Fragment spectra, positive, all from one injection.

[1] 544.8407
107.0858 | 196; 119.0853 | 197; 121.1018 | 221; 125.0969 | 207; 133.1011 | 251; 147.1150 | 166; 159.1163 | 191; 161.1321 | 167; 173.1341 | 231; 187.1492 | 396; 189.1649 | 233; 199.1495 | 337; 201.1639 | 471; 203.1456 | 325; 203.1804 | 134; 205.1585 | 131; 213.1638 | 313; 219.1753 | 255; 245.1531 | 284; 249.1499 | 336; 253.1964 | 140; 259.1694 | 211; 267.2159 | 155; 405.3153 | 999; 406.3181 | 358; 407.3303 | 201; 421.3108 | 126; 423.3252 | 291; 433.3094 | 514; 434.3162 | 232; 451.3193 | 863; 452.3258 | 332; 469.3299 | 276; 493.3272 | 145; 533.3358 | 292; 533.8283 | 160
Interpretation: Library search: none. No formula scored well. Small ions: 133.1011 C10H13+, 119.0853 C9H11+, 107.0858 C8H11+. tR 5.4 min.

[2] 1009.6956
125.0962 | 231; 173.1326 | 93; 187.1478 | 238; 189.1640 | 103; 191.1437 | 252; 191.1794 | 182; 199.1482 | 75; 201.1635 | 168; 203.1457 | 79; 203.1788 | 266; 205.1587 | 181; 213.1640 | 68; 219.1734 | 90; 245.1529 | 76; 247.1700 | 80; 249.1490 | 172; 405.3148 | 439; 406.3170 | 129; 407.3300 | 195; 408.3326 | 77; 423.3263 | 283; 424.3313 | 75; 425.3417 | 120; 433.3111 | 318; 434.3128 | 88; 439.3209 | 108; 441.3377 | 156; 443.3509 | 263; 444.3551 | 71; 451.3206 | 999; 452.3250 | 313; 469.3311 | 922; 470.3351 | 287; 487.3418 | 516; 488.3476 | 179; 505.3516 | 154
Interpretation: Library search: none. No formula scored well. Small ions: 173.1326 C13H17+, 125.0962 C8H13O+. tR 5.4 min.

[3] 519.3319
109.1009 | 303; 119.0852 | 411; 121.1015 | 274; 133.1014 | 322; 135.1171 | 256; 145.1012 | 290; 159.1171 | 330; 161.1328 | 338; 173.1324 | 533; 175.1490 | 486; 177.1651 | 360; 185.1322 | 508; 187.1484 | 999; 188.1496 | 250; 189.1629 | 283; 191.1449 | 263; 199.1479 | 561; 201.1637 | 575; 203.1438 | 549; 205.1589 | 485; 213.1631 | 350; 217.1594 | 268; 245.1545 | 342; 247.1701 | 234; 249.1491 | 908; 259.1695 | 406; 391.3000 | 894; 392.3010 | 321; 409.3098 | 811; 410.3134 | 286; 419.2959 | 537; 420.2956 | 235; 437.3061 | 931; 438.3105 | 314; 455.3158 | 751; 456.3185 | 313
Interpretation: Tentatively CC1(C)CCC2(C(=O)O)CCC3(C)C(=CCC4C5(C)CC(O)C(O)C(C)(C(=O)O)C5CCC43C)C2C1O or a related isomer (C30H46O7, [M+H]+). Class: Prenol lipids. tR 5.5 min.
Assigned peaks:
109.1009 C8H13+
119.0852 C9H11+
121.1015 C9H13+
133.1014 C10H13+
135.1171 C10H15+
145.1012 C11H13+
159.1171 C12H15+
161.1328 C12H17+
173.1324 C13H17+
175.1490 C13H19+
185.1322 C14H17+
187.1484 C14H19+
199.1479 C15H19+
201.1637 C15H21+
203.1438 C14H19O+
205.1589 C14H21O+
213.1631 C16H21+
217.1594 C15H21O+
245.1545 C16H21O2+
247.1701 C16H23O2+
249.1491 C15H21O3+
259.1695 C17H23O2+
391.3000 C28H39O+
409.3098 C28H41O2+
419.2959 C29H39O2+
437.3061 C29H41O3+
455.3158 C29H43O4+
Candidates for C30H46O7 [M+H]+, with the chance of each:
7% CC1(C)CCC2(C(=O)O)CCC3(C)C(=CCC4C5(C)CC(O)C(O)C(C)(C(=O)O)C5CCC43C)C2C1O
4% Corosin, CC1CCC2(C(=O)O)CCC3(C)C(=CCC4C5(C)CC(O)C(O)C(C)(C(=O)O)C5CCC43C)C2C1(C)O
89% none of these

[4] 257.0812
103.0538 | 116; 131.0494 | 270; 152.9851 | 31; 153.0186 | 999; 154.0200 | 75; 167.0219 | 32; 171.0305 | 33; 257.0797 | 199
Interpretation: Ion C15H13O4+, likely [M+H]+ of C15H12O4; structure open. tR 5.6 min.
Assigned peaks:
103.0538 C8H7+
131.0494 C9H7O+
153.0186 C7H5O4+
257.0797 C15H13O4+ (precursor)
Candidates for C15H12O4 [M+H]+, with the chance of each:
12% O=C1CC(=C2C=CCC=C2)Oc2cc(O)cc(O)c21 (in silico)
8% O=C1C=C(O)CC(=O)C1=C(O)C=Cc1ccccc1 (in silico)
80% none of these

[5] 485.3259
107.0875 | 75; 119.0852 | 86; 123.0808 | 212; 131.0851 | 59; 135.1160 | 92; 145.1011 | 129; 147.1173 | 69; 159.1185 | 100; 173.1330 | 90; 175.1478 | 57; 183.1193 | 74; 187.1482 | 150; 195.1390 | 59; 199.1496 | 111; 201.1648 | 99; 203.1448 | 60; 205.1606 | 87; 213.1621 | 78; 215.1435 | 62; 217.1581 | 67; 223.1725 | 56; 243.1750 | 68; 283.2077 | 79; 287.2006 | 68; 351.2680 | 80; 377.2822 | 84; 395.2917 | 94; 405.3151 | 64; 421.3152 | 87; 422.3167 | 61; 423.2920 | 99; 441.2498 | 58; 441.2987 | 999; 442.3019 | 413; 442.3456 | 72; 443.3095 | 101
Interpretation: Composition C30H45O5+; not identified further. tR 5.9 min.

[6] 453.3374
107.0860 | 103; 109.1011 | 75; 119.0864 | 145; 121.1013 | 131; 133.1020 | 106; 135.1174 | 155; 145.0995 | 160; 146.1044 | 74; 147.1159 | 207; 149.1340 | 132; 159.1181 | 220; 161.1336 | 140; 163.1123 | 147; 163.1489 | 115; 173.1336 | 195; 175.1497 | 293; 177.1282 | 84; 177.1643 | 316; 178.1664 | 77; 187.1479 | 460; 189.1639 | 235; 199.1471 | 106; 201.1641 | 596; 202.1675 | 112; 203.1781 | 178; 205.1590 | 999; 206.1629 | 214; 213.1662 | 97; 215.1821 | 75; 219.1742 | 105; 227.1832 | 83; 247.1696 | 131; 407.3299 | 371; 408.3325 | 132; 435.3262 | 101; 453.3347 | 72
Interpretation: Tentatively C=C(C)C1CCC2(C(=O)O)CCC3(C)C(CCC4C5(C)CCC(=O)C(C)(C)C5C(O)CC43C)C12 or a related isomer (C30H46O4, [M+H-H2O]+). Class: Prenol lipids. tR 6.1 min.
Assigned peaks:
107.0860 C8H11+
109.1011 C8H13+
119.0864 C9H11+
121.1013 C9H13+
133.1020 C10H13+
135.1174 C10H15+
161.1336 C12H17+
163.1123 C11H15O+
163.1489 C12H19+
173.1336 C13H17+
177.1282 C12H17O+
177.1643 C13H21+
187.1479 C14H19+
189.1639 C14H21+
201.1641 C15H21+
205.1590 C14H21O+
219.1742 C15H23O+
247.1696 C16H23O2+
435.3262 C30H43O2+
453.3347 C30H45O3+ (precursor)
Candidates, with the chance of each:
33% C=C(C)C1CCC2(C(=O)O)CCC3(C)C(CCC4C5(C)CCC(=O)C(C)(C)C5C(O)CC43C)C12 as [M+H-H2O]+
4% CC(C)C1C2CC3(CCC4(C)C(=CCC5C6(C)CCC(=O)C(C)(C)C6CCC54C)C13)C(=O)O2 as [M+H]+
63% none of these

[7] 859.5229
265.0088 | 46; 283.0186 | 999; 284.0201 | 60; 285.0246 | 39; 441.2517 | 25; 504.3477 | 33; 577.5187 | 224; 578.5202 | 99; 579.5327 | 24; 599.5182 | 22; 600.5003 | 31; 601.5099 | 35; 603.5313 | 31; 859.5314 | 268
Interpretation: Tentatively the lipid PI 34:2 (C43H79O13P, [M+Na]+). What was isolated is the M+2 isotope of that ion. tR 8.3 min.

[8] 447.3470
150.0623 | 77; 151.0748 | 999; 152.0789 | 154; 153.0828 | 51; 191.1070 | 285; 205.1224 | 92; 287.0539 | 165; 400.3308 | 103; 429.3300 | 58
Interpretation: Tentative composition C28H47O4+. The call may need more than this one scan. tR 8.6 min.
Assigned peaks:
151.0748 C9H11O2+
191.1070 C12H15O2+
205.1224 C13H17O2+
Candidates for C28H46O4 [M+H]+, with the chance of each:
35% 13'-Carboxy-gamma-tocopherol, Cc1c(O)cc2c(c1C)OC(C)(CCCC(C)CCCC(C)CCCC(C)C(=O)O)CC2
4% CC1=C(C)C(=O)C(CCC(C)CCCC(C)CCCC(C)CCCC(C)C(=O)O)=CC1=O
61% none of these

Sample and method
Source given for the study: food metagenome
MS platform: maXis
Preparation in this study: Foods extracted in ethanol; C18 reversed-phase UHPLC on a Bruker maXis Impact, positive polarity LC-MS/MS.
Run details: extract: ethanol; material: food; dose: 25x dilution; method: C18 RP-UHPLC, positive mode, maXis Impact
Project: FOOD Project - Plate 1
